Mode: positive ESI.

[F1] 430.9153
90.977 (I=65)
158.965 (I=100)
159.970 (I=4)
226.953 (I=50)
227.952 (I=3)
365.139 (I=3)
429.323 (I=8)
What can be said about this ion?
Likely inorganic or metal-containing ion. Confidence 0.80. It comes off at 721 s.

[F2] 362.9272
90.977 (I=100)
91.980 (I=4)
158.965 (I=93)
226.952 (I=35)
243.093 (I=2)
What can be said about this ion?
Probably not a sample metabolite as such: salt cluster ion, C2H9O10SNa6+. Confidence 0.97. It comes off at 731 s.

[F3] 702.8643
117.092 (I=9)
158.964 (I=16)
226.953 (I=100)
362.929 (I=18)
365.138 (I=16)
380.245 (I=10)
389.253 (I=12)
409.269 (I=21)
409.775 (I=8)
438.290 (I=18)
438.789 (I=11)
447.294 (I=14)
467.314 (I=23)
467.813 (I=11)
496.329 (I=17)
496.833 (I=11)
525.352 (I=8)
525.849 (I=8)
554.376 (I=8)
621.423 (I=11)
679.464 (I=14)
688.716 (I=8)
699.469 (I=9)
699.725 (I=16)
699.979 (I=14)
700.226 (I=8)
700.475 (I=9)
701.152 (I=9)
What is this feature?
Probably not a sample metabolite as such: salt cluster ion, C7H14O21P2Na9+. This scan alone may not settle the call. Confidence 0.75. It comes off at 716 s.

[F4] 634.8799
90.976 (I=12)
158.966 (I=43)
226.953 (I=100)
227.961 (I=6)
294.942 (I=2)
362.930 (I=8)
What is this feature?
Likely inorganic or metal-containing ion. Confidence 0.80. It comes off at 710 s.

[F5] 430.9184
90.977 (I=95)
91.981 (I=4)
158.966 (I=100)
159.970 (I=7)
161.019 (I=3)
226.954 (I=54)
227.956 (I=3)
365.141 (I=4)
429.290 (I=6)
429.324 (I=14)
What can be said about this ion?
Probably not a sample metabolite as such: salt cluster ion, C6H6O12Na7+. Confidence 0.84. It comes off at 691 s.

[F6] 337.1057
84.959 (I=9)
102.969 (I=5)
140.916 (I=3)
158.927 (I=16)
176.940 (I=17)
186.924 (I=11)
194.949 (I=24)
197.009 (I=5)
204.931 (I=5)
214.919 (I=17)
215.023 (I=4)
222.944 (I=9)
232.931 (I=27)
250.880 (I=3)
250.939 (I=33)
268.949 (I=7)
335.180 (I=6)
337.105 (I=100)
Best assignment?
Best ion formula, uncertain: C18H18NaO5+. This ion alone may not settle the call. Much of the strong signal is not assigned to this ion. It comes off at 735 s.

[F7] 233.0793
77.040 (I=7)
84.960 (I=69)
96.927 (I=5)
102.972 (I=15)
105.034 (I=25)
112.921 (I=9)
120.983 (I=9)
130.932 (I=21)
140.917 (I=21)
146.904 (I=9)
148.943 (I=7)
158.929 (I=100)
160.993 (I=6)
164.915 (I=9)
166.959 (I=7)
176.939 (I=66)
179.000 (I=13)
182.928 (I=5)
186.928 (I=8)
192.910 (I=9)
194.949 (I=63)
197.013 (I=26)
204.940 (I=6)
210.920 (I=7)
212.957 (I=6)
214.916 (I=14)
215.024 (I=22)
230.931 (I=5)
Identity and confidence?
Likely inorganic or metal-containing ion. Confidence 0.80. It comes off at 739 s.

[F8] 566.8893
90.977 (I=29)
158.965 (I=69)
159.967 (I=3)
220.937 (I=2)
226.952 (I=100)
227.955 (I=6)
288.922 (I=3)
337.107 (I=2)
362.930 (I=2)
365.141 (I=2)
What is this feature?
Likely inorganic or metal-containing ion. Confidence 0.80. It comes off at 733 s.

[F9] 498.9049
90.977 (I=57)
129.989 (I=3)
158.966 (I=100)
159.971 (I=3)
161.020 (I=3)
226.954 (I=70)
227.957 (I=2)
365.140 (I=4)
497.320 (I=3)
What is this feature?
Probably not a sample metabolite as such: salt cluster ion, C7H3O10F6Na6+. Confidence 0.96. It comes off at 703 s.

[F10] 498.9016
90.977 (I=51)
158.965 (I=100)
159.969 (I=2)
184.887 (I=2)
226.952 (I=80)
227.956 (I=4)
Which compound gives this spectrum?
Probably not a sample metabolite as such: salt cluster ion, C7H3O10F6Na6+. Confidence 0.96. It comes off at 732 s.

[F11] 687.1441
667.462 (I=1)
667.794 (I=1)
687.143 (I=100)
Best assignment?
Likely inorganic or metal-containing ion. This scan alone may not settle the call. Confidence 0.57. It comes off at 694 s.

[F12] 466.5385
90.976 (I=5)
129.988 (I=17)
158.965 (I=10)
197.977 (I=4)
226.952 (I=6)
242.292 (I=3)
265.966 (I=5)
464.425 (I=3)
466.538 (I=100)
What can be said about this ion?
Likely inorganic or metal-containing ion. Confidence 0.80. It comes off at 707 s.

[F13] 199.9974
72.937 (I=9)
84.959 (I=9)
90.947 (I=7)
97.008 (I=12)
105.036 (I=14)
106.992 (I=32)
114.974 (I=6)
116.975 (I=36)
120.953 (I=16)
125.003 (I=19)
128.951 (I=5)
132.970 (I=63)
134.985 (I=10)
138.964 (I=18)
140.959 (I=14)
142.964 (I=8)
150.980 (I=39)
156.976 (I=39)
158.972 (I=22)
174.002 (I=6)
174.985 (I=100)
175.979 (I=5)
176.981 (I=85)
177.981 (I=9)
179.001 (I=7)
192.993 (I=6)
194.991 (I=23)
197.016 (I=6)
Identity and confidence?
Likely inorganic or metal-containing ion. Confidence 0.80. It comes off at 749 s.

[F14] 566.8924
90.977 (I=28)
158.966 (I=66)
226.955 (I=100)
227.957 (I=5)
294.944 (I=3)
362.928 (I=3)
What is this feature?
Likely inorganic or metal-containing ion. Confidence 0.80. It comes off at 698 s.

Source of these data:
Source: Homo sapiens
MS platform: impact
Study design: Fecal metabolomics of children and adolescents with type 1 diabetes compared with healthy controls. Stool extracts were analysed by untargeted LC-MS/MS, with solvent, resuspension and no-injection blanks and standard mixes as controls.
Clinical group: healthy
Material: feces
Extract: methanol-water (1:1)
Method: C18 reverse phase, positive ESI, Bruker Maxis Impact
Project: SEED Grants - - Fecal
Repository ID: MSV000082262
